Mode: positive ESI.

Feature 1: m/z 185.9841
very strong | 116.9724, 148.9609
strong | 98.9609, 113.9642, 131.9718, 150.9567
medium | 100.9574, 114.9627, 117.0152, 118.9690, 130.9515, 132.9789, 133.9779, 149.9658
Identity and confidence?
Reads as inorganic or metal-containing ion. A better scan would help confirm this. RT 12.4 min.

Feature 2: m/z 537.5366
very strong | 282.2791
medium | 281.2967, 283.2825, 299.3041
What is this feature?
Assigned ions: 299.3041 C18H39N2O+, 282.2791 C18H36NO+. [M+H]+ of C34H68N2O2; a weak lead is N-[2-(hexadecanoylamino)ethyl]hexadecanamide, CCCCCCCCCCCCCCCC(=O)NCCNC(=O)CCCCCCCCCCCCCCC or something close to it. RT 11.2 min.
Ranked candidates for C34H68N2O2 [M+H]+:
  N-[2-(hexadecanoylamino)ethyl]hexadecanamide, CCCCCCCCCCCCCCCC(=O)NCCNC(=O)CCCCCCCCCCCCCCC, p=0.68
  other, p=0.32

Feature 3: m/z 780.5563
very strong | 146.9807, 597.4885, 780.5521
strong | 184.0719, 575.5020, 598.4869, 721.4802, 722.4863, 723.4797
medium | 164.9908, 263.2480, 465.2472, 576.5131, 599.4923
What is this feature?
Losses from the precursor: C3H9N to 721.4802. C42H80NNaO8P+; most likely C42H80NO8P as [M+Na]+. No structure assigned. Likely class: Glycerophospholipids. RT 11.2 min.

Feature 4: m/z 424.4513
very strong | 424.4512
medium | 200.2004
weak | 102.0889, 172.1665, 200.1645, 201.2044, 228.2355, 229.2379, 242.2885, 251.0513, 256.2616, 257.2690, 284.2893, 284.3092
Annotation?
Ion formula probably C28H58NO+. A better scan would help confirm this. RT 10.5 min.
Ranked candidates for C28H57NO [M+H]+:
  N-octadecyldecanamide, CCCCCCCCCCCCCCCCCCNC(=O)CCCCCCCCC, p=0.30
  N-hexadecyldodecanamide, CCCCCCCCCCCCCCCCNC(=O)CCCCCCCCCCC, p=0.08
  other, p=0.62

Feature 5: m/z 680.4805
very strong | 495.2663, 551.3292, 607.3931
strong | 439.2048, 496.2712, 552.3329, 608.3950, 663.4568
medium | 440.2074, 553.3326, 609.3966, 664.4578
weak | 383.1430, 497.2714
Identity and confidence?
Losses from the precursor: NH3 to 663.4568. Peaks explained: 663.4568 C42H64O4P+, 607.3931 C38H56O4P+, 551.3292 C34H48O4P+, 495.2663 C30H40O4P+. Likely Tris(2,4-di-tert-butylphenyl)phosphate, CC(C)(C)c1ccc(OP(=O)(Oc2ccc(C(C)(C)C)cc2C(C)(C)C)Oc2ccc(C(C)(C)C)cc2C(C)(C)C)c(C(C)(C)C)c1 (C42H63O4P, [M+NH4]+). RT 10.7 min.
Ranked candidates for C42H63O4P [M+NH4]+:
  Tris(2,4-di-tert-butylphenyl)phosphate, CC(C)(C)c1ccc(OP(=O)(Oc2ccc(C(C)(C)C)cc2C(C)(C)C)Oc2ccc(C(C)(C)C)cc2C(C)(C)C)c(C(C)(C)C)c1, p=0.80
  other, p=0.20

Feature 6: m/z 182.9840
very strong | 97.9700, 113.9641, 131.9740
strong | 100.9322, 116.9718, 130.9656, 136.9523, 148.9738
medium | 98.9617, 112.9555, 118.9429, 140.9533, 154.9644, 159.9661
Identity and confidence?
Reads as inorganic or metal-containing ion. RT 12.4 min.

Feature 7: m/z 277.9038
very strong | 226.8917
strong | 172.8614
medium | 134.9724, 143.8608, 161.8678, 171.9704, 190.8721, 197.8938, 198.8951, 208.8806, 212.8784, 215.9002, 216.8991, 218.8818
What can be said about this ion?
Reads as inorganic or metal-containing ion. A better scan would help confirm this. RT 12.5 min.

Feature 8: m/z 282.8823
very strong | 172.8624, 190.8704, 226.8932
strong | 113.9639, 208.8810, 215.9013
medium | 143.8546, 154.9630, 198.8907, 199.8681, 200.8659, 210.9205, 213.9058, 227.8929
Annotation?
Reads as inorganic or metal-containing ion. A better scan would help confirm this. RT 12.4 min.

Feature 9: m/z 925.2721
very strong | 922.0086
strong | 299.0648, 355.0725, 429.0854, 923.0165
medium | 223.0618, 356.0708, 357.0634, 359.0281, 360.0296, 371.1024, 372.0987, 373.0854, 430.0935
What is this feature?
Reads as siloxane background ion. A better scan would help confirm this. RT 10.5 min.

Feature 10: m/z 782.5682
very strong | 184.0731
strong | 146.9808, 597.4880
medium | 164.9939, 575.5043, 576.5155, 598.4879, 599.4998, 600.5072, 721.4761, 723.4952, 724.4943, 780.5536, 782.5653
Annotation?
Losses from the precursor: C3H9N to 723.4952. Ion formula probably C44H81NO8P+. RT 10.6 min.

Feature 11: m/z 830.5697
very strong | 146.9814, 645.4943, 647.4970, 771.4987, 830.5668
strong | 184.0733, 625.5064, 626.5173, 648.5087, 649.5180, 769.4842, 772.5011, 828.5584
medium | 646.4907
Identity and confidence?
Losses from the precursor: C3H9N to 771.4987. Assigned ions: 771.4987 C43H73NaO8P+, 146.9814 C2H5NaO4P+. C46H82NNaO8P+; most likely C46H82NO8P as [M+Na]+. No structure assigned. RT 10.5 min.

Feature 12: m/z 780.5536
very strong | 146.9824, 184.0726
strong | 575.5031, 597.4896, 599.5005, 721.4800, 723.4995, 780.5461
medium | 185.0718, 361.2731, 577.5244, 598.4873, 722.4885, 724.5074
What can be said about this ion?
Losses from the precursor: C3H9N to 721.4800. Assigned ions: 723.4995 C39H73NaO8P+, 721.4800 C39H71NaO8P+, 146.9824 C2H5NaO4P+. Ion formula probably C42H80NNaO8P+. Likely class: Glycerophospholipids. RT 10.6 min.

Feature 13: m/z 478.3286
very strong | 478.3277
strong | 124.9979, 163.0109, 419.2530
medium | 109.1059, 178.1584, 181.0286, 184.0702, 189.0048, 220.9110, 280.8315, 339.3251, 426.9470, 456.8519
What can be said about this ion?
Losses from the precursor: C3H9N to 419.2530. Formula: undetermined. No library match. RT 12.2 min.

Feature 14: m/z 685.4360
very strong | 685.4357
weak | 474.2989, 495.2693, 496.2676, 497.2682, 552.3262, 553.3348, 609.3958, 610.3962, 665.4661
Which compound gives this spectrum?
Ion formula probably C42H63NaO4P+. Another ion of the same compound would help confirm this. RT 10.7 min.

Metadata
Species: Mus musculus
Acquired on: impact
Sample: material: caecum tissue; health: colorectal cancer; method: C18 RP-UHPLC, Bruker Maxis Impact, positive ESI; extract: methanol-water (1:1)
Study: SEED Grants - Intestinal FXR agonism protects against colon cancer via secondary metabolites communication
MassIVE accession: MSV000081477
